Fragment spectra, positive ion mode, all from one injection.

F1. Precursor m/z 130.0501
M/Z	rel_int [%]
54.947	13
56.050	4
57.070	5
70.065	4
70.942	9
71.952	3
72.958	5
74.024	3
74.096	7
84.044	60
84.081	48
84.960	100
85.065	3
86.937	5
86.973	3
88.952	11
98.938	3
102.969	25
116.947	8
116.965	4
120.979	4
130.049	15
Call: Ion formula C5H8NO3+; adduct and structure open. Much of the strong signal is not assigned to this ion. The spectrum may be mixed. RT = 2.5 min CE 32.

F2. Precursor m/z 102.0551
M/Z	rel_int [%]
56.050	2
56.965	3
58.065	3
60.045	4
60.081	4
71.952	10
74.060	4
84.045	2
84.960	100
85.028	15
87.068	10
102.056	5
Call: Ion formula C4H8NO2+; adduct and structure open. Much of the strong signal is not assigned to this ion. The spectrum may be mixed. RT = 2.3 min CE 32.

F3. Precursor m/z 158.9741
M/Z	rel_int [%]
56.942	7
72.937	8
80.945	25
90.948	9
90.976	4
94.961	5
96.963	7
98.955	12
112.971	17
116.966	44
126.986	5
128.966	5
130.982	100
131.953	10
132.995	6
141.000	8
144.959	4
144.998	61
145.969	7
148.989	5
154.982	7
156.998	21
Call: Likely inorganic or metal-containing ion. The spectrum may be mixed. RT = 2.3 min CE 32.

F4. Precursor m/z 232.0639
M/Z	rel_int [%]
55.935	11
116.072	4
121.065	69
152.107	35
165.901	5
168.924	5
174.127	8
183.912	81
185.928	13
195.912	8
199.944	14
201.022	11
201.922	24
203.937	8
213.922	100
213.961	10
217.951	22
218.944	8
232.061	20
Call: Ion formula probably C9H14NO4S+. This spectrum alone may not be enough to confirm it. Much of the strong signal is not assigned to this ion. The spectrum may be mixed. RT = 2.3 min CE 32.

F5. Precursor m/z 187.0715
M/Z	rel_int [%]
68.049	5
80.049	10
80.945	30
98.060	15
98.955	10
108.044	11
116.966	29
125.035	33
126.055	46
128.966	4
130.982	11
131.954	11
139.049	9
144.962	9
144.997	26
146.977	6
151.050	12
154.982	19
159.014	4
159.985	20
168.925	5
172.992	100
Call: C7H11N2O4+; most likely C7H10N2O4 as [M+H]+. No structure assigned. Much of the strong signal is not assigned to this ion. The spectrum may be mixed. RT = 2.4 min CE 32.

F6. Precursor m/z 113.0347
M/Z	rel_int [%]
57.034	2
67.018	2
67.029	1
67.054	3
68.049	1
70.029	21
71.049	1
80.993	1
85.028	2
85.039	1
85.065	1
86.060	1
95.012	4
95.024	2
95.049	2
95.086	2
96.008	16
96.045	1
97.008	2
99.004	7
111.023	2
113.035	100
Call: Tentatively Uracil, O=c1cc[nH]c(=O)[nH]1 (C4H4N2O2, [M+H]+). The spectrum may be mixed. RT = 2.3 min CE 32.
Structure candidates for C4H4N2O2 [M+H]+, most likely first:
  Uracil, O=c1cc[nH]c(=O)[nH]1, p=67%
  not listed, p=33%
Assigned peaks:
  57.034: C3H5O+
  67.029: C3H3N2+
  70.029: C3H4NO+
  85.039: C3H5N2O+
  95.024: C4H3N2O+
  96.008: C4H2NO2+
  113.035: C4H5N2O2+ (precursor)

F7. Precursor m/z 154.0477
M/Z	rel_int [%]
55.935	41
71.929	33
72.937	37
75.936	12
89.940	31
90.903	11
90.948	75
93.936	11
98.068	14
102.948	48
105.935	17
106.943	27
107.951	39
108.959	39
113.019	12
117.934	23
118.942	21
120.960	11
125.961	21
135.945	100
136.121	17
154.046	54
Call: Ion formula C5H9NNaO3+; adduct and structure open. This ion alone may not settle the call. Much of the strong signal is not assigned to this ion. The spectrum may be mixed. RT = 2.5 min CE 32.

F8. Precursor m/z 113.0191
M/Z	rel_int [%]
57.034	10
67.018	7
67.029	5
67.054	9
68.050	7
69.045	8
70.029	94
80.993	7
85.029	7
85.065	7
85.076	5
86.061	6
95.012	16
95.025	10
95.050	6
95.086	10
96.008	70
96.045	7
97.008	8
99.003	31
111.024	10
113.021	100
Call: No confident match or formula. The spectrum may be mixed. RT = 2.4 min CE 32.

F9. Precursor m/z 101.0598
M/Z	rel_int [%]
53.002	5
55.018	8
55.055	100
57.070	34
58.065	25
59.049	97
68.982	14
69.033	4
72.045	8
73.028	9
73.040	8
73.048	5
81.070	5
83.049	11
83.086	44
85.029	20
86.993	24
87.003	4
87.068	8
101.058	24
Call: Tentatively Acetylacetone, CC(=O)CC(C)=O (C5H8O2, [M+H]+). The spectrum may be mixed. RT = 2.5 min CE 32.
Structure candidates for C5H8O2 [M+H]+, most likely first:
  Acetylacetone, CC(=O)CC(C)=O, p=52%
  Tiglic acid, CC=C(C)C(=O)O, p=4%
  4-pentenoic acid, C=CCCC(=O)O, p=3%
  3,3-Dimethylacrylic acid, CC(C)=CC(=O)O, p=3%
  not listed, p=38%
Assigned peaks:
  53.002: C3HO+
  55.018: C3H3O+
  55.055: C4H7+
  57.070: C4H9+
  59.049: C3H7O+
  69.033: C4H5O+
  73.028: C3H5O2+
  83.049: C5H7O+
  85.029: C4H5O2+

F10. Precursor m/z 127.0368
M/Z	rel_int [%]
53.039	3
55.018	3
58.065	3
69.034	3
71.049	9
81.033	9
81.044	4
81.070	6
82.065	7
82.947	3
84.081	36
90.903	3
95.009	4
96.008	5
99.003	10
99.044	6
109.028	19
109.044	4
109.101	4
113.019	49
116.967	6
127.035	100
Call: Fragments with one fitting formula: 96.008 C4H2NO2+, 81.033 C5H5O+, 71.049 C4H7O+, 55.018 C3H3O+. The spectrum may be mixed. RT = 2.4 min CE 32.

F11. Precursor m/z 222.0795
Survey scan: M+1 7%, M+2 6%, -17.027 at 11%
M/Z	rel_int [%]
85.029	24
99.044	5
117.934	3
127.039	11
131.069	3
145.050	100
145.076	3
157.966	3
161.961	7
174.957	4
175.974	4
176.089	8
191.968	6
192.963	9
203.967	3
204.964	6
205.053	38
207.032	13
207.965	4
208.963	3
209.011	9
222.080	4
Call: Neutral losses: NH3 to 205.053. Candidate ion formulas, none certain: C8H16NO4S+ (score 0.84, explains 43%). The first would be C8H15NO4S as [M+H]+. If C8H16NO4S+: peaks explained: 205.053 C8H13O4S+, 145.050 C6H9O4+, 127.039 C6H7O3+, 99.044 C5H7O2+, 85.029 C4H5O2+. RT = 2.5 min CE 32.

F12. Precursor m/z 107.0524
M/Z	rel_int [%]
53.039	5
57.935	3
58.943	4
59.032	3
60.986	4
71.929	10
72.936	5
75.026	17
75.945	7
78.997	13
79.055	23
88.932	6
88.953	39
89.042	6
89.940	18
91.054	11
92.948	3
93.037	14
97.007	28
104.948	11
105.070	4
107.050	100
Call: Neutral losses: CH4O to 75.026. The spectrum may be mixed. RT = 2.3 min CE 32.

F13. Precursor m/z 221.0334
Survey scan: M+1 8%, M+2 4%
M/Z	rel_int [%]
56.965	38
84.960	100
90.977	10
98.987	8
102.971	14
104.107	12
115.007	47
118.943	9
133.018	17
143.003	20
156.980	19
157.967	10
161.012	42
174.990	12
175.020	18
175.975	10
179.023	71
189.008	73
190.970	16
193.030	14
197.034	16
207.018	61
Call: Likely calcium adduct ion: CaC7H12NO3Na+. RT = 2.3 min CE 32.

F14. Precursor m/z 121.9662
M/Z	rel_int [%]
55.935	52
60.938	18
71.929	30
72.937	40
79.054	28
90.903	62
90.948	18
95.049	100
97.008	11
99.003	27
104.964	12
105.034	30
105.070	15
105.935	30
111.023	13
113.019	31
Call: Not annotated. The spectrum may be mixed. RT = 2.4 min CE 32.

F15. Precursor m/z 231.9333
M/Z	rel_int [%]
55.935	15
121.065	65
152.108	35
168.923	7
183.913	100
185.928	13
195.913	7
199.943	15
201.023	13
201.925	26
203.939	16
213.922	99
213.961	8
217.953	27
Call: Likely inorganic or metal-containing ion. The spectrum may be mixed. RT = 2.3 min CE 32.

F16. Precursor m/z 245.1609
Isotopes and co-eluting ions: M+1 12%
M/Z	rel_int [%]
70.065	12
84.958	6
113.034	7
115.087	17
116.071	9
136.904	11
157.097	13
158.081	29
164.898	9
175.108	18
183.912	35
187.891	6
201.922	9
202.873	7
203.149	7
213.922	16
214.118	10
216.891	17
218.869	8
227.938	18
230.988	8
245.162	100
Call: Ion formula C10H21N4O3+; adduct and structure open. A better scan would help confirm this. RT = 2.5 min CE 32.

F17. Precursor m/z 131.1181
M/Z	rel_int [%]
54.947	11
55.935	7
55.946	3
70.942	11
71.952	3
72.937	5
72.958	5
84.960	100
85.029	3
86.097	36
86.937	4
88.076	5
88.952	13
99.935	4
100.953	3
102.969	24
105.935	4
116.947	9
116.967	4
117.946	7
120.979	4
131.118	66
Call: Likely inorganic or metal-containing ion. The spectrum may be mixed. RT = 2.5 min CE 32.

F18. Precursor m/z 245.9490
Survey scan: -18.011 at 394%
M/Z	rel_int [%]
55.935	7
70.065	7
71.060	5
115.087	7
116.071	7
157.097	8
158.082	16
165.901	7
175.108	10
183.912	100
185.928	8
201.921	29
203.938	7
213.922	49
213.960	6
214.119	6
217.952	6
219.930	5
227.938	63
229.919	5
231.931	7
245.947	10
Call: Likely inorganic or metal-containing ion. RT = 2.5 min CE 32.

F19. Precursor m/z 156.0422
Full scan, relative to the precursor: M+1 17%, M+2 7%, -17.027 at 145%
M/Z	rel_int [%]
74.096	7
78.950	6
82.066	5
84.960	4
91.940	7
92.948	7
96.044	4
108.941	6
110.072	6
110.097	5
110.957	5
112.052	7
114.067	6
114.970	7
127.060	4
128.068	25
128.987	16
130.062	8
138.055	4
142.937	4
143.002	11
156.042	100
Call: Neutral losses: CO2 to 112.052. RT = 2.5 min CE 32.

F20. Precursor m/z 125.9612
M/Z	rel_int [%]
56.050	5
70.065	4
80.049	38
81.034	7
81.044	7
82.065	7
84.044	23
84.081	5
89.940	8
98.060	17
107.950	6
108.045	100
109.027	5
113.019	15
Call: Not annotated. The spectrum may be mixed. RT = 2.4 min CE 32.

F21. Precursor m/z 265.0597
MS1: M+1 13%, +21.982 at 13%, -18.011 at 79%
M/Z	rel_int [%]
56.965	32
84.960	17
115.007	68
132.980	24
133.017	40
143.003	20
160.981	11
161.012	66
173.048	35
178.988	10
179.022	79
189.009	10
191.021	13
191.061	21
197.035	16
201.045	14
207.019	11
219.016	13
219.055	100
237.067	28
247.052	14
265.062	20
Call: Likely calcium adduct ion: CaC9H16NO4Na+. RT = 2.3 min CE 32.

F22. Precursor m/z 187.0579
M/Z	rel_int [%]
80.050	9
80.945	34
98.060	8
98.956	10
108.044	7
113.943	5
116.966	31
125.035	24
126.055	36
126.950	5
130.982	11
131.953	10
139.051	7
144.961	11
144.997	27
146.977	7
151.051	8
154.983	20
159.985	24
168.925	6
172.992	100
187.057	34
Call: Fragments with one fitting formula: 125.035 C5H5N2O2+, 108.044 C6H6NO+, 80.050 C5H6N+. The spectrum may be mixed. RT = 2.4 min CE 32.

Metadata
Organism: Homo sapiens
Mass spectrometer: Thermo Q Exactive HF-X Orbitrap
Run type: standard
Material: NIST SRM 1950 blood plasma
Sample: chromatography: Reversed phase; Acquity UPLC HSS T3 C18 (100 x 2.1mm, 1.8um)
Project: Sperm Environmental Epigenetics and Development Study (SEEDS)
